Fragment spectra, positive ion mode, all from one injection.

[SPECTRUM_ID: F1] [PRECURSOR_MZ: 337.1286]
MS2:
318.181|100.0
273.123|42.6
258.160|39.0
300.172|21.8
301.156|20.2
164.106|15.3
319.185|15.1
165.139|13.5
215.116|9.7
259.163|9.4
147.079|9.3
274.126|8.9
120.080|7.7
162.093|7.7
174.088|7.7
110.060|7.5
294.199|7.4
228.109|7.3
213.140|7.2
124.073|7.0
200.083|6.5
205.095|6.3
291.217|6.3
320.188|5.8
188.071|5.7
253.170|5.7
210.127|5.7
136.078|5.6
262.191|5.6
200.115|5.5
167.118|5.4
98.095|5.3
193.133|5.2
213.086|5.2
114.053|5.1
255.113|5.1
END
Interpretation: By mass alone: 165.139 C10H17N2+, 98.095 C6H12N+. It comes off at 2.0 min.

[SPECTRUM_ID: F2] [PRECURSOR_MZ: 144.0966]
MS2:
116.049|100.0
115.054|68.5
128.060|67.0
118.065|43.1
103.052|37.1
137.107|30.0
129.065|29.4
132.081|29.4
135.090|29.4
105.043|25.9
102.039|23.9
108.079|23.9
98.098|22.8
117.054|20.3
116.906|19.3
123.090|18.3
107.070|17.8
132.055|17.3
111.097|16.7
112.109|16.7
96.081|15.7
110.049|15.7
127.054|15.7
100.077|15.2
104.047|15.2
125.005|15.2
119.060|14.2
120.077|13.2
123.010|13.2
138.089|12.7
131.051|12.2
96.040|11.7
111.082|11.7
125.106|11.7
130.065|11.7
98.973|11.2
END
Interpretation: Unassigned. It comes off at 3.7 min.

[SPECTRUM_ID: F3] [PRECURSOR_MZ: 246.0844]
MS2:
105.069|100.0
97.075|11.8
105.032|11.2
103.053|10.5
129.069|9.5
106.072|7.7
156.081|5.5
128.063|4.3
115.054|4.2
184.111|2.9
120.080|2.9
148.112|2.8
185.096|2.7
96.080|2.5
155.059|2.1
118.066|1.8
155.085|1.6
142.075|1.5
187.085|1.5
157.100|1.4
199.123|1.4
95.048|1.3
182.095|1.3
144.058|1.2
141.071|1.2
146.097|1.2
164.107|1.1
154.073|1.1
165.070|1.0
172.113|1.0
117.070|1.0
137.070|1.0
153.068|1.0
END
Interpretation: Tentative formulas, best first: C12H12N3O3+, score 0.13. It comes off at 2.4 min.

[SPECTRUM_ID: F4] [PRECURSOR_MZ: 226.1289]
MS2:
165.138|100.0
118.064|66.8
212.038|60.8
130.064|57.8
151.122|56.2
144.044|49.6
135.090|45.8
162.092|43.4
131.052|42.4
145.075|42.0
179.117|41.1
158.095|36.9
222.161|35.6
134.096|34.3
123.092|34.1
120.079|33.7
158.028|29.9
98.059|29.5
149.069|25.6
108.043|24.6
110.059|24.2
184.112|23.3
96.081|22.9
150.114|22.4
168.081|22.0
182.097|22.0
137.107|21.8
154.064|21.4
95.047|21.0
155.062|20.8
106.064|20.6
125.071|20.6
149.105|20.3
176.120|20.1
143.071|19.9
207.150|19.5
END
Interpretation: By mass alone: 165.138 C10H17N2+, 123.092 C7H11N2+, 96.081 C6H10N+. It comes off at 3.3 min.

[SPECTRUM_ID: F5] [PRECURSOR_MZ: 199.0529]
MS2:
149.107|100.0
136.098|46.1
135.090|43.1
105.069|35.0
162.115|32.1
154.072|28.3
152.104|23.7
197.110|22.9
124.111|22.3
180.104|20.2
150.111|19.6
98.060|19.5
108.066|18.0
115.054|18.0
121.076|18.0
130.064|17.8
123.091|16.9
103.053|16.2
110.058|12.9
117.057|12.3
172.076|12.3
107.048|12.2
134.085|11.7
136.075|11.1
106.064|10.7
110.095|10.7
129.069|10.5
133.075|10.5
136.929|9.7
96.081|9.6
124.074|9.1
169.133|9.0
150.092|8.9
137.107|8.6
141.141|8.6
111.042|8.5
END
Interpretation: By mass alone: 96.081 C6H10N+. It comes off at 2.3 min.

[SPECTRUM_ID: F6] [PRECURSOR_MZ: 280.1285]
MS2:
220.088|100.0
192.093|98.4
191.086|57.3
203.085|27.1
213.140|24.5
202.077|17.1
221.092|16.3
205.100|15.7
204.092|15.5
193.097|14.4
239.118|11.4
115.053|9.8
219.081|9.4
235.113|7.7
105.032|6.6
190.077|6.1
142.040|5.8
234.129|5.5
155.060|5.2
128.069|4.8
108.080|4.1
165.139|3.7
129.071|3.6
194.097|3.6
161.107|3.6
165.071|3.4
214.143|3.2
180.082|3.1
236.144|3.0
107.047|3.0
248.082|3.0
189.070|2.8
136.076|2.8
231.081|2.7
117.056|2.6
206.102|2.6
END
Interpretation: Reads as calcium adduct ion (CaC12H25O3Na+). (p = 0.56). It comes off at 2.5 min.

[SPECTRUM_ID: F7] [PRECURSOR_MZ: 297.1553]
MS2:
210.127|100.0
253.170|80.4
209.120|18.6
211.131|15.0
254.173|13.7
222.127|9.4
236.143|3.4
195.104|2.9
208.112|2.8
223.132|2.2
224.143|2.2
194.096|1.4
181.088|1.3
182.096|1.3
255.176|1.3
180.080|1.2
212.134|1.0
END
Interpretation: Tentative formulas, best first: C18H21N2O2+, score 0.17. It comes off at 2.5 min.

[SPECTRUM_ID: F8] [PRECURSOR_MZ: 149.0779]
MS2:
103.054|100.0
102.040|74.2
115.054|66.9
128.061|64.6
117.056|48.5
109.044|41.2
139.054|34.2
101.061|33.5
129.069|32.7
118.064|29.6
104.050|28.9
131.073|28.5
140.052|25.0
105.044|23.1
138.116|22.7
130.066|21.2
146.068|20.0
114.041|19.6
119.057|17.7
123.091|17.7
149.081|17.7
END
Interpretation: Precursor loses H2O + NH3 to 114.041. It comes off at 2.6 min.

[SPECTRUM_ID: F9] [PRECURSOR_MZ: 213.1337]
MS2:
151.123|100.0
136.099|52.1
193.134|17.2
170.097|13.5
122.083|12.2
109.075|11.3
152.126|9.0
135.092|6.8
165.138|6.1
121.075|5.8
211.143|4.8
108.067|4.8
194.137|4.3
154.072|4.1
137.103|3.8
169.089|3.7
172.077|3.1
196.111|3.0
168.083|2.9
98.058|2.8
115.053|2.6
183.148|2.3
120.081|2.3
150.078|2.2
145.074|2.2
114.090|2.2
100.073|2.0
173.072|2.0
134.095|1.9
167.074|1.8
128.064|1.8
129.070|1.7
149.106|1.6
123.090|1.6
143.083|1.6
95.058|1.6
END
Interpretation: By mass alone: 165.138 C10H17N2+, 151.123 C9H15N2+. Tentative formulas, best first: C9H17N4O2+, score 0.47. It comes off at 2.3 min.

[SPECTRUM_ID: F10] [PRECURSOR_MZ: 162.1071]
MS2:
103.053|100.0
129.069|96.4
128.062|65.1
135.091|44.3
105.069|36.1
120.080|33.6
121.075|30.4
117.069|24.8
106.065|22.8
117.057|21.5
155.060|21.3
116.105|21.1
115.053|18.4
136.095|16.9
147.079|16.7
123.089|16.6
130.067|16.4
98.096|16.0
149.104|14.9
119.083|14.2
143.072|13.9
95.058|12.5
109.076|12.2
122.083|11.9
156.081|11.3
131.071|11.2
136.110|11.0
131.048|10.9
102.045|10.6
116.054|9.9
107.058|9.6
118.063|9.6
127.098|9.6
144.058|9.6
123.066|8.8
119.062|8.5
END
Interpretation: Unassigned. It comes off at 3.7 min.

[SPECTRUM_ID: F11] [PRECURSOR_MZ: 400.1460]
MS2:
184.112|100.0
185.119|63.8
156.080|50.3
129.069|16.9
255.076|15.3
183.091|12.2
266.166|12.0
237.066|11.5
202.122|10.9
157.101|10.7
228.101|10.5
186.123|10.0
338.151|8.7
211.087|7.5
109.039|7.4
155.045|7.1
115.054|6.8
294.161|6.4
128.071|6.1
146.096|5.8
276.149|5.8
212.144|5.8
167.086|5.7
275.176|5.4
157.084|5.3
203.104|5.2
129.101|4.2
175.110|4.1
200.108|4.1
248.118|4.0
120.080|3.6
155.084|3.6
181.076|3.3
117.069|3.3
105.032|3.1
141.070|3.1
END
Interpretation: Tentative formulas, best first: C20H22N3O6+, score 0.13. It comes off at 3.4 min.

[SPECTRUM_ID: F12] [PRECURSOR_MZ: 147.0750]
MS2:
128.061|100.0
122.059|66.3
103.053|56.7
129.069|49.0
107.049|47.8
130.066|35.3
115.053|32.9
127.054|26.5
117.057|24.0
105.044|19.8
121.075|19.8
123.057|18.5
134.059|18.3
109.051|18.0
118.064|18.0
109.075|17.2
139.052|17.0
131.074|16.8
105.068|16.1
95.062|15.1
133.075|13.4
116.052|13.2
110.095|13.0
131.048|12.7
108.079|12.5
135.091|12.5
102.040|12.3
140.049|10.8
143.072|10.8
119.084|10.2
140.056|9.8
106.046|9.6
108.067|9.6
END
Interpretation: Likely formula C5H10N2O3 ([M+H]+, ion C5H11N2O3+). Much of the strong signal is not assigned to this ion. It comes off at 1.7 min.

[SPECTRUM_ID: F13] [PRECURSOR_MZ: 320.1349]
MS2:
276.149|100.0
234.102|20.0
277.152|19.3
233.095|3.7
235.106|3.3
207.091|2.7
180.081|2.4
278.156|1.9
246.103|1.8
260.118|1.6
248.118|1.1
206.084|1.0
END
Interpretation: Tentative formulas, best first: C19H18N3O2+, score 0.09. It comes off at 3.9 min.

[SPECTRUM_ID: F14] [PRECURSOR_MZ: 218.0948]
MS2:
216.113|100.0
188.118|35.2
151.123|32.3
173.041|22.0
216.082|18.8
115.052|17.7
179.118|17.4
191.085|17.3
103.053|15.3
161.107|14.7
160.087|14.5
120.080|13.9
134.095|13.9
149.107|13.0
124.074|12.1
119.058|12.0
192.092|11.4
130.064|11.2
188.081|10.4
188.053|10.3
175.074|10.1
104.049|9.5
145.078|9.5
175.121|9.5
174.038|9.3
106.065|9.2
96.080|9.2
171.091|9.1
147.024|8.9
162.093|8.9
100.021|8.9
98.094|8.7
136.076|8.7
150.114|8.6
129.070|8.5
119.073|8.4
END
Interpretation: Precursor loses HCN to 191.085. By mass alone: 98.094 C6H12N+. It comes off at 3.5 min.

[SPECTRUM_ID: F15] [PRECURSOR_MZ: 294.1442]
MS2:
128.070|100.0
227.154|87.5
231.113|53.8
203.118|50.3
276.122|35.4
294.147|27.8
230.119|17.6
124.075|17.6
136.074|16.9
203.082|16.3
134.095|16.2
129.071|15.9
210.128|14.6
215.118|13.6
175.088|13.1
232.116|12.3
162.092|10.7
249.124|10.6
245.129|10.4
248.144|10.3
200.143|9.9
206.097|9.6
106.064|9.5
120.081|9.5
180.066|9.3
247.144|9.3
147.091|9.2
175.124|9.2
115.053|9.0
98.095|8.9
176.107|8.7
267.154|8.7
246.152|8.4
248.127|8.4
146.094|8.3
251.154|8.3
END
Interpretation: Precursor loses CH3NO to 249.124, C3H9NO2 to 203.082. By mass alone: 98.095 C6H12N+. It comes off at 3.7 min.

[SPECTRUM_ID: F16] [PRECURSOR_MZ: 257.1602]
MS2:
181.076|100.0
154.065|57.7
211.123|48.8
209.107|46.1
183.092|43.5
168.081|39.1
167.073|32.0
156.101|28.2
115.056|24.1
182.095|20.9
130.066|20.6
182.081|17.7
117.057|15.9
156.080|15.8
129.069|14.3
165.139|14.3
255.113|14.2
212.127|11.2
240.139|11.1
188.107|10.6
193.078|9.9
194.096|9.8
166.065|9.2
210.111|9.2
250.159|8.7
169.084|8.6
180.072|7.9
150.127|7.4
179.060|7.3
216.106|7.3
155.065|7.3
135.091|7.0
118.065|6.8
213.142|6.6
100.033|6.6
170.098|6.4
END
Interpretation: Tentative formulas, best first: C16H21N2O+, score 0.65. The first would be C16H20N2O as [M+H]+. Assuming C16H21N2O+: peaks explained: 240.139 C16H18NO+, 211.123 C14H15N2+, 209.107 C14H13N2+, 194.096 C14H12N+, 188.107 C12H14NO+, 183.092 C12H11N2+, 182.095 C13H12N+, 168.081 C12H10N+, 165.139 C10H17N2+, 156.080 C11H10N+, 154.065 C11H8N+, 150.127 C10H16N+, 135.091 C8H11N2+, 130.066 C9H8N+, 118.065 C8H8N+. It comes off at 3.9 min.

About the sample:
Organism or sample type: Photorhabdus or Xenorhabdus
Instrument: impact
Preparation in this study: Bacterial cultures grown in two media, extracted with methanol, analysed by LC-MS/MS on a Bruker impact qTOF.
Study design: A screen of 114 Photorhabdus and Xenorhabdus strains from Thailand, each extracted with methanol after growth in two different media. The aim is to profile the secondary metabolites of the strains.
Sample metadata: material: bacterial culture extract; extract: methanol; method: Bruker impact qTOF LC-MS/MS
Data set: PhotoXeno Thai screen
Tags: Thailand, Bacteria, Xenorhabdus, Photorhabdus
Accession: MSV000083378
